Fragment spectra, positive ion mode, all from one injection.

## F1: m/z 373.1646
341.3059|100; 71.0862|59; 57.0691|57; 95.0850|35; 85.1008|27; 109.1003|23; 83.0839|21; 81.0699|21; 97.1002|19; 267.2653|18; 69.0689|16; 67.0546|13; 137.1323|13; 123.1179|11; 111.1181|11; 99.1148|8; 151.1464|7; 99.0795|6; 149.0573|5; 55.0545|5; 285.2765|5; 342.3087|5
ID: Low-mass fragments fit 137.1323 C10H17+, 109.1003 C8H13+, 97.1002 C7H13+, 95.0850 C7H11+, 85.1008 C6H13+, 81.0699 C6H9+, 71.0862 C5H11+, 69.0689 C5H9+, 67.0546 C5H7+, 57.0691 C4H9+, 55.0545 C4H7+. No confident formula. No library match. Retention 15.6 min.

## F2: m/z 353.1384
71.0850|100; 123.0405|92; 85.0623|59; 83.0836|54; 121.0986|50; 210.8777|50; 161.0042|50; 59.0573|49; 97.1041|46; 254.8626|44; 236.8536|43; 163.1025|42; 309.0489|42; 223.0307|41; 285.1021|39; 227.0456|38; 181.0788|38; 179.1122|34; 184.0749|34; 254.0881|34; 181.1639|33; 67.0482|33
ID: Low-mass fragments fit 71.0850 C5H11+. No confident formula. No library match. Retention 15.6 min.

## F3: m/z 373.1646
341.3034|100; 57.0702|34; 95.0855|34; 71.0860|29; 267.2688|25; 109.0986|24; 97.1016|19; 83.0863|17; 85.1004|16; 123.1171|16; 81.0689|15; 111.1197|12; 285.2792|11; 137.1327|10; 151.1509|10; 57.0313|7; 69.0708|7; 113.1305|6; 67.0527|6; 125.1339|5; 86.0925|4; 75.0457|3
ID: Low-mass fragments fit 137.1327 C10H17+, 123.1171 C9H15+, 97.1016 C7H13+, 95.0855 C7H11+, 85.1004 C6H13+, 83.0863 C6H11+, 81.0689 C6H9+, 71.0860 C5H11+, 57.0702 C4H9+. No confident formula. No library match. Retention 15.7 min.

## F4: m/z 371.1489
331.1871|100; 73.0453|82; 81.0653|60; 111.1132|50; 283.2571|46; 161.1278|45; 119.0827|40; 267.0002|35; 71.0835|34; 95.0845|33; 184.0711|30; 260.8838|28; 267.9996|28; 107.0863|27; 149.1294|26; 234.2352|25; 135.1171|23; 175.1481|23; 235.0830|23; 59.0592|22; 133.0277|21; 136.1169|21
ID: Low-mass fragments fit 135.1171 C10H15+, 95.0845 C7H11+, 59.0592 C2H7N2+. No confident formula. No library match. Retention 15.8 min.

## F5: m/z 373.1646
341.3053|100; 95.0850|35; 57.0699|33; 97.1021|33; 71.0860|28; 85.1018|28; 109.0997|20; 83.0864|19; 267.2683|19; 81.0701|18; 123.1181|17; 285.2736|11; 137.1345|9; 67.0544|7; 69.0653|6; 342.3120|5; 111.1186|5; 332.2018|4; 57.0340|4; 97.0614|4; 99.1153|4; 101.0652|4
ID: Low-mass fragments fit 95.0850 C7H11+, 85.1018 C6H13+, 81.0701 C6H9+, 71.0860 C5H11+, 67.0544 C5H7+, 57.0699 C4H9+. No confident formula. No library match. Retention 15.8 min.

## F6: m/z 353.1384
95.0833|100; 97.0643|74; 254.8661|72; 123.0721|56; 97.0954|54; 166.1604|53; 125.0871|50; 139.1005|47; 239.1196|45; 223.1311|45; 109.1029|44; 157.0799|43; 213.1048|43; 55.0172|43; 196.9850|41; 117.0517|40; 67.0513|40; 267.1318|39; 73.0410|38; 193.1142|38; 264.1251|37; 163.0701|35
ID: Low-mass fragments fit 55.0172 C3H3O+. No confident formula. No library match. Retention 15.8 min.

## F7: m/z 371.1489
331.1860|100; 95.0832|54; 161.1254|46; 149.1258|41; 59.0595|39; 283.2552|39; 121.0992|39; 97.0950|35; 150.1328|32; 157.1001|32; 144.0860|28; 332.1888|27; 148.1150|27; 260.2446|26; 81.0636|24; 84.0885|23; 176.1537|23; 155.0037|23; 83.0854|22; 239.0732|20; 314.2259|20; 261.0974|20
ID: Low-mass fragments fit 157.1001 C12H13+, 83.0854 C6H11+, 59.0595 C2H7N2+. No confident formula. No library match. Retention 15.8 min.

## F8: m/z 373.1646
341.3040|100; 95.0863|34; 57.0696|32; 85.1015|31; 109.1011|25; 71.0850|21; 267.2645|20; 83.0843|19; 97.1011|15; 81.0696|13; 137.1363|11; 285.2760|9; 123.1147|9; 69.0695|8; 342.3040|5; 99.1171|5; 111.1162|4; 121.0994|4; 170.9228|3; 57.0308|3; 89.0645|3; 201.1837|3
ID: Low-mass fragments fit 109.1011 C8H13+, 97.1011 C7H13+, 85.1015 C6H13+, 83.0843 C6H11+, 81.0696 C6H9+, 71.0850 C5H11+, 69.0695 C5H9+, 57.0696 C4H9+. No confident formula. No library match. Retention 15.9 min.

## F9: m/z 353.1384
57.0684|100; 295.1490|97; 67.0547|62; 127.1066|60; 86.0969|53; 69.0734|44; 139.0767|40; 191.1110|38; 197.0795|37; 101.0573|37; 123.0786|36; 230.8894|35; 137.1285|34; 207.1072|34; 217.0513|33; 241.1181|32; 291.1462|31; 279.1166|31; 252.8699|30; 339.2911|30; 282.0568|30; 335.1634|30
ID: Low-mass fragments fit 86.0969 C5H12N+, 67.0547 C5H7+. No confident formula. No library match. Retention 15.9 min.

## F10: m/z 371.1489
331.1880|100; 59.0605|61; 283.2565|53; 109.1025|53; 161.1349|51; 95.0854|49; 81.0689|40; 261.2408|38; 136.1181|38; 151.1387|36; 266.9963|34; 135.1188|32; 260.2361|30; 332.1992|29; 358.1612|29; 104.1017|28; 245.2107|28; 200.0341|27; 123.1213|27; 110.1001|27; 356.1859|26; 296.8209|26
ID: Low-mass fragments fit 95.0854 C7H11+, 81.0689 C6H9+, 59.0605 C2H7N2+. No confident formula. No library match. Retention 15.9 min.

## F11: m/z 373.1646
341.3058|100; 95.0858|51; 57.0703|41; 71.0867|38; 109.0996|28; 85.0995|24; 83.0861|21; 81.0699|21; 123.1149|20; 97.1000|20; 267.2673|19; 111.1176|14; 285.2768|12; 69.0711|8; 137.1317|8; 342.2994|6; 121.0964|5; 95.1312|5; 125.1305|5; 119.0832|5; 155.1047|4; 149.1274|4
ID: Low-mass fragments fit 137.1317 C10H17+, 97.1000 C7H13+, 95.0858 C7H11+, 83.0861 C6H11+, 81.0699 C6H9+, 57.0703 C4H9+. No confident formula. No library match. Retention 15.9 min.

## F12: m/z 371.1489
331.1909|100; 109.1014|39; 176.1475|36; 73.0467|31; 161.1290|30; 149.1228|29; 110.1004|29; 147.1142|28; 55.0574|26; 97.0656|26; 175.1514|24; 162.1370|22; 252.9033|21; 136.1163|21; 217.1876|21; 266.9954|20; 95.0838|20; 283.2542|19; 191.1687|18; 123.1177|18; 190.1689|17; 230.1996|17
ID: Low-mass fragments fit 109.1014 C8H13+. No confident formula. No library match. Retention 16.0 min.

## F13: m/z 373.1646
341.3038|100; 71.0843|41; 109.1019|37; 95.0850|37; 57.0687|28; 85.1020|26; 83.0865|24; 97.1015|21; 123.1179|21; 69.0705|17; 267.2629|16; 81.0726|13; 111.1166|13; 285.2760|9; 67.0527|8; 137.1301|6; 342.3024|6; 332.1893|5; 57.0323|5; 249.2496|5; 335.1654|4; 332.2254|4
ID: Low-mass fragments fit 111.1166 C8H15+, 109.1019 C8H13+, 97.1015 C7H13+, 95.0850 C7H11+, 71.0843 C5H11+, 69.0705 C5H9+, 57.0687 C4H9+. No confident formula. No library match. Retention 16.0 min.

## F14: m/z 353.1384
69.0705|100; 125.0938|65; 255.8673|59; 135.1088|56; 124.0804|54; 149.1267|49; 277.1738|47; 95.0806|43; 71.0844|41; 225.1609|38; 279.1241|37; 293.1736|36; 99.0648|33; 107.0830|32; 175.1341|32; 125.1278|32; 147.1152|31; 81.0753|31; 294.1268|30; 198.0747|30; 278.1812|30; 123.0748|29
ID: Best ion formula, uncertain: C21H21O5+. Some main peaks are unassigned, so the spectrum may be mixed. Retention 16.0 min.

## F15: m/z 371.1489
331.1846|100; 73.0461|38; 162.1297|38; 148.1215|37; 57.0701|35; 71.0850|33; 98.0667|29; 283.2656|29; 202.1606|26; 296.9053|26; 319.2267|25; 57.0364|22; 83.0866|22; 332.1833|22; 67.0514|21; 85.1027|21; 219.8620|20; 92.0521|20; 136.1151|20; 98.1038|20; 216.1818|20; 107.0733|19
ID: Low-mass fragments fit 71.0850 C5H11+, 57.0701 C4H9+. No confident formula. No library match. Retention 16.0 min.

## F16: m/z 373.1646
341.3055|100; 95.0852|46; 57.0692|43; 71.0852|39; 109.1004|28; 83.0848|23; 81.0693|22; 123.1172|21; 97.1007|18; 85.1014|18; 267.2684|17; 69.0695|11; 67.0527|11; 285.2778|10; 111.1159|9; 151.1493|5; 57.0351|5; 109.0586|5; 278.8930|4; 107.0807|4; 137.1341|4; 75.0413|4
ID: Low-mass fragments fit 123.1172 C9H15+, 111.1159 C8H15+, 109.1004 C8H13+, 97.1007 C7H13+, 95.0852 C7H11+, 85.1014 C6H13+, 83.0848 C6H11+, 81.0693 C6H9+, 71.0852 C5H11+, 69.0695 C5H9+, 57.0692 C4H9+. No confident formula. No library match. Retention 16.0 min.

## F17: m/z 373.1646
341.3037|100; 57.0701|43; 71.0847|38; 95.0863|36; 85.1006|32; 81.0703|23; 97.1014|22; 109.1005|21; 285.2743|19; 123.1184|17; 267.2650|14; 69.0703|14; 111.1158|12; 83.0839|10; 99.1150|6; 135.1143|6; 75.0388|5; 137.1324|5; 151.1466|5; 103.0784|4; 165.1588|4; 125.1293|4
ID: Low-mass fragments fit 137.1324 C10H17+, 111.1158 C8H15+, 109.1005 C8H13+, 97.1014 C7H13+, 85.1006 C6H13+, 81.0703 C6H9+, 71.0847 C5H11+, 69.0703 C5H9+, 57.0701 C4H9+. No confident formula. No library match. Retention 16.1 min.

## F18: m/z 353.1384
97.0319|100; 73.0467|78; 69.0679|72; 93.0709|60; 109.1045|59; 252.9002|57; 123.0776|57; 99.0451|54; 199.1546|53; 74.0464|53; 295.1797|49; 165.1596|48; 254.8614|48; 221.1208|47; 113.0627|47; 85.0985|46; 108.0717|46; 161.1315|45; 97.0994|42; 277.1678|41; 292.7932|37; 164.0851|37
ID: Low-mass fragments fit 161.1315 C12H17+. No confident formula. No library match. Retention 16.1 min.

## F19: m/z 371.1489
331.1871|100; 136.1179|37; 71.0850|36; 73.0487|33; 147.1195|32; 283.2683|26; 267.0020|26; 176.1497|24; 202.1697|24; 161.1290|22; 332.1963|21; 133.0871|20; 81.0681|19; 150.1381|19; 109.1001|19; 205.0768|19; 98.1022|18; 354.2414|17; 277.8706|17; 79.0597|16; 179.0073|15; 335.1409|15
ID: Low-mass fragments fit 109.1001 C8H13+, 71.0850 C5H11+. No confident formula. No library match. Retention 16.1 min.

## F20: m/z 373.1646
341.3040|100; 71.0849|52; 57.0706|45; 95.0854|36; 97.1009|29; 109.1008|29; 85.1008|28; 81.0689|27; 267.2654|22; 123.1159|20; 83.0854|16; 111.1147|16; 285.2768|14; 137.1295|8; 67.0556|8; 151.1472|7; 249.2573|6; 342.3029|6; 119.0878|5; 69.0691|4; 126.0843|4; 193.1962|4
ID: Low-mass fragments fit 151.1472 C11H19+, 123.1159 C9H15+, 109.1008 C8H13+, 97.1009 C7H13+, 95.0854 C7H11+, 85.1008 C6H13+, 83.0854 C6H11+, 81.0689 C6H9+, 71.0849 C5H11+, 57.0706 C4H9+. No confident formula. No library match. Retention 16.1 min.

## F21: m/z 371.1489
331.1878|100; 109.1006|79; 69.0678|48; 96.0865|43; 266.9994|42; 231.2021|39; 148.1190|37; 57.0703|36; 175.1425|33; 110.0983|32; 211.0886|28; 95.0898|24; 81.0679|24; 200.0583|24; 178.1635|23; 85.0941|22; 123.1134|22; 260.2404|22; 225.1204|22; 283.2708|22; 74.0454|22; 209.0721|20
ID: Low-mass fragments fit 109.1006 C8H13+, 57.0703 C4H9+. No confident formula. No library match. Retention 16.2 min.

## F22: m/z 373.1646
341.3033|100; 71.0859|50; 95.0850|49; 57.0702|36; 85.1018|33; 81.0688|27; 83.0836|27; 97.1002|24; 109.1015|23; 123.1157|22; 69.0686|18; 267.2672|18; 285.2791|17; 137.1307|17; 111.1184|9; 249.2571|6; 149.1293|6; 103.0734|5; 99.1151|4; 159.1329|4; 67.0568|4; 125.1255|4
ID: Low-mass fragments fit 123.1157 C9H15+, 109.1015 C8H13+, 97.1002 C7H13+, 95.0850 C7H11+, 85.1018 C6H13+, 81.0688 C6H9+, 71.0859 C5H11+, 57.0702 C4H9+. No confident formula. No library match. Retention 16.2 min.

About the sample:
Source: Homo sapiens
Instrument: 6520 Quadrupole Time-of-Flight LC/MS
Study design: In vitro metabolism of curcumin by human liver microsomes, analysed by LC-MS to detect curcumin metabolites.
Preparation in this study: Curcumin incubated with human liver microsomes in vitro; analysed by LC-QTOF MS on an Agilent 6520.
Setting: in vitro incubation
Treatment: curcumin
Material: human liver microsomes
Title: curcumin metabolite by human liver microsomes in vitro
